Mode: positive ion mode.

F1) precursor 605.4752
{"mz": [91.9025, 91.9071, 169.8722, 192.8972, 279.1931, 299.2584, 307.2241, 605.4763], "intensity": [2, 2, 2, 2, 2, 11, 11, 100], "assignment": ["", "", "", "", "C15H28NaO3+", "C18H35O3+", "C17H32NaO3+", "C35H66NaO6+ precursor"]}
-> Best ion formula, uncertain: C35H66NaO6+. Estimated probability 0.50. Elutes at 420 s.

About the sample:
Sample origin: Bacillus subtilis
Mass spectrometer: Q Exactive
Data set: Bacillus-Fungus interaction IV
Keywords: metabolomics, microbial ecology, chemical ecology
